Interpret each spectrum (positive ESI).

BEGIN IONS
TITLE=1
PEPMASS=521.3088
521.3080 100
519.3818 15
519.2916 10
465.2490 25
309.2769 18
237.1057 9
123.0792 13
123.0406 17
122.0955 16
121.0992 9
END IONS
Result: Likely formula C27H46O8 ([M+Na]+, ion C27H46NaO8+). This scan alone may not settle the call. Estimated probability 0.76. Retention time: 6.3 min.
Fragment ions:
- 521.3080: precursor
- 309.2769: C20H37O2+

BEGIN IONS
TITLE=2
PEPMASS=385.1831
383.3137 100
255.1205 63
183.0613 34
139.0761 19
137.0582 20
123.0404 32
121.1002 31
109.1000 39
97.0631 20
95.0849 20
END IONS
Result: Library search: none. No confident formula. By mass alone: 121.1002 C9H13+, 95.0849 C7H11+. Retention time: 6.4 min.

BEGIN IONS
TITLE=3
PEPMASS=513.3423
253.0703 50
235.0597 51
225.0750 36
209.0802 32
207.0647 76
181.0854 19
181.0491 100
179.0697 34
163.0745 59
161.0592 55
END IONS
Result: Likely formula C28H48O8 ([M+H]+, ion C28H49O8+). Estimated probability 0.86. Retention time: 6.4 min.
Fragment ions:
- 253.0703: C12H13O6+
- 235.0597: C12H11O5+
- 225.0750: C11H13O5+
- 209.0802: C11H13O4+
- 207.0647: C11H11O4+
- 181.0854: C10H13O3+
- 181.0491: C9H9O4+
- 179.0697: C10H11O3+
- 163.0745: C10H11O2+
- 161.0592: C10H9O2+

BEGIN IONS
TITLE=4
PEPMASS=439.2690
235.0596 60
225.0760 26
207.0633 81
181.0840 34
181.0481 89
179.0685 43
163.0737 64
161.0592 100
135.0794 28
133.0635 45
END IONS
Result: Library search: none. No confident formula. Retention time: 6.4 min.

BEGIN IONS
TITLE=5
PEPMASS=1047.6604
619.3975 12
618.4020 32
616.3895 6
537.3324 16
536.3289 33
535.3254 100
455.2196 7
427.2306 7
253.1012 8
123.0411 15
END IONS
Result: Ion formula probably C56H96NaO16+. This ion alone may not settle the call. Some main peaks are unassigned, so the spectrum may be mixed. Retention time: 6.4 min.

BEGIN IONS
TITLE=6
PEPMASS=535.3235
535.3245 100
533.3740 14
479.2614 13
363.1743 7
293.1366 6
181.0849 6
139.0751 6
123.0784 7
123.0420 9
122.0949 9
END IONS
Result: Likely formula C28H48O8 ([M+Na]+, ion C28H48NaO8+). This ion alone may not settle the call. Estimated probability 0.79. Retention time: 6.4 min.
Fragment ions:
- 535.3245: precursor
- 479.2614: C24H40NaO8+
- 293.1366: C16H21O5+
- 181.0849: C10H13O3+
- 139.0751: C8H11O2+

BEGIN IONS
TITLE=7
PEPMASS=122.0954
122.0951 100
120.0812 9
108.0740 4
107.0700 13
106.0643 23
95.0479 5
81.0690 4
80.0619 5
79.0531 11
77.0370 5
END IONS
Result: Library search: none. No confident formula. Losses from the precursor: C2H7N to 77.0370. By mass alone: 107.0700 C4H11O3+, 106.0643 C7H8N+, 81.0690 C6H9+. Retention time: 6.5 min.

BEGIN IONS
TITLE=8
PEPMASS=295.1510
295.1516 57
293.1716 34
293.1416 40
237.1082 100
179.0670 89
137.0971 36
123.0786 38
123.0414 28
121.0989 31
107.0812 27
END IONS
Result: Tentatively Puromycin aminonucleoside, CN(C)c1ncnc2c1ncn2C1OC(CO)C(N)C1O (C12H18N6O3, [M+H]+). This spectrum alone may not be enough to confirm it. Estimated probability 0.54. Retention time: 6.5 min.
Fragment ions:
- 295.1516: precursor
- 237.1082: C9H13N6O2+
- 179.0670: C6H7N6O+
- 107.0812: C3H11N2O2+
Candidates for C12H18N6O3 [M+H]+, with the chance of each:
- Puromycin aminonucleoside, CN(C)c1ncnc2c1ncn2C1OC(CO)C(N)C1O (0.54)
- CN(C)c1ncnc2c1ncn2C1OC(CO)C(O)C1N (0.04)
- other (0.42)

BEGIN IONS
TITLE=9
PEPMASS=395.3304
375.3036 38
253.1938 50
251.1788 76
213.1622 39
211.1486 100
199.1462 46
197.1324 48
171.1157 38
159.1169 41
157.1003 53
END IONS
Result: Ion formula C28H43O+; adduct and structure open. Estimated probability 1.00. Retention time: 6.6 min.
Fragment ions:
- 253.1938: C19H25+
- 251.1788: C19H23+
- 213.1622: C16H21+
- 197.1324: C15H17+
- 171.1157: C13H15+
- 159.1169: C12H15+
- 157.1003: C12H13+

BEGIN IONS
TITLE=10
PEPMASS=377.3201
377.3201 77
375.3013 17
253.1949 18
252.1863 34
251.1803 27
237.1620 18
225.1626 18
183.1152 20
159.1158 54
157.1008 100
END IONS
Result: Ion formula probably C28H41+. Estimated probability 0.68. Retention time: 6.6 min.
Fragment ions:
- 377.3201: precursor
- 253.1949: C19H25+
- 252.1863: C19H24+•
- 237.1620: C18H21+
- 225.1626: C17H21+
- 183.1152: C14H15+
- 159.1158: C12H15+
- 157.1008: C12H13+
Candidates, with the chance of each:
- 1alpha-hydroxyvitamin D2, C=C1C(=CC=C2CCCC3(C)C2CCC3C(C)C=CC(C)C(C)C)CC(O)CC1O as [M+H-2H2O]+ (0.30)
- C=C(C(=C)C(C)C1CCCC1)C1CC(C)C(C(=C)Cc2ccc(C)c(C)c2)C1 as [M+H]+ (0.05)
- 5,6-Epoxyergosterol, CC(C)C(C)C=CC(C)C1CCC2C3=CC4OC45CC(O)CCC5(C)C3CCC21C as [M+H-2H2O]+ (0.04)
- other (0.61)

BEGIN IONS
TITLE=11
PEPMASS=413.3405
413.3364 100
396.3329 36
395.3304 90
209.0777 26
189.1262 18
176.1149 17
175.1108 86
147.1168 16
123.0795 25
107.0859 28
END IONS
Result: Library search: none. No confident formula. By mass alone: 147.1168 C11H15+. Retention time: 6.6 min.

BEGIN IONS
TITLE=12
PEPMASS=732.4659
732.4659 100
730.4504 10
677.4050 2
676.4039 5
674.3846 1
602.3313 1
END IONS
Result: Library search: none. Formula candidates: C41H66NO10+ (score 0.34, explains 84%). Losses from the precursor: C4H8 to 676.4039. Retention time: 6.6 min.

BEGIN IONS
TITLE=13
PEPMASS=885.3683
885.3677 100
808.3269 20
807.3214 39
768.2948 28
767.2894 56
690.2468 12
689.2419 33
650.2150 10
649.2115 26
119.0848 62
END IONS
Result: Tentatively CC(C)(c1ccccc1)c1ccc(OP2(=O)OCC3(CO2)COP(=O)(Oc2ccc(C(C)(C)c4ccccc4)cc2C(C)(C)c2ccccc2)OC3)c(C(C)(C)c2ccccc2)c1 (C53H58O8P2, [M+H]+). Estimated probability 0.55. Retention time: 6.7 min.
Fragment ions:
- 885.3677: precursor
- 808.3269: C47H54O8P2+•
- 119.0848: C9H11+
Candidates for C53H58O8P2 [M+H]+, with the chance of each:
- CC(C)(c1ccccc1)c1ccc(OP2(=O)OCC3(CO2)COP(=O)(Oc2ccc(C(C)(C)c4ccccc4)cc2C(C)(C)c2ccccc2)OC3)c(C(C)(C)c2ccccc2)c1 (0.55)
- other (0.45)

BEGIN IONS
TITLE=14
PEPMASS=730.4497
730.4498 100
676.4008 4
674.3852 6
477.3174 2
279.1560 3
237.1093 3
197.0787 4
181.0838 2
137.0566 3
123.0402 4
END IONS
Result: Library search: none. No confident formula. Losses from the precursor: C4H8 to 674.3852. Retention time: 6.7 min.

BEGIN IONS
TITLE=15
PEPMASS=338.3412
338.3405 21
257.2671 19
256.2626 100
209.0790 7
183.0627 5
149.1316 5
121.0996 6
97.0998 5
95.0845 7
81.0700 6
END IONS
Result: Likely formula C22H43NO ([M+H]+, ion C22H44NO+). Estimated probability 0.81. Retention time: 6.7 min.
Fragment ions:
- 338.3405: precursor
- 256.2626: C16H34NO+
- 149.1316: C11H17+
- 97.0998: C7H13+
- 95.0845: C7H11+
- 81.0700: C6H9+
Candidates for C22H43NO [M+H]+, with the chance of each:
- N-cyclohexylhexadecanamide, CCCCCCCCCCCCCCCC(=O)NC1CCCCC1 (0.41)
- other (0.59)

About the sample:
Organism: Penicillium multicolor
Acquired on: impact HD
Preparation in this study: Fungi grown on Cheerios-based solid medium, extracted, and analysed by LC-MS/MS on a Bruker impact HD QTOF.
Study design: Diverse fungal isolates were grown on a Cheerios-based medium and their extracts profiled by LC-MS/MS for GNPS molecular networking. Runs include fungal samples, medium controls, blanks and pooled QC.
Medium: Cheerios-based medium
Material: fungal culture extract
Project: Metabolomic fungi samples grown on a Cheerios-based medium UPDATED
Tags: Metabolomic, fungi, Microbes, Cheerios
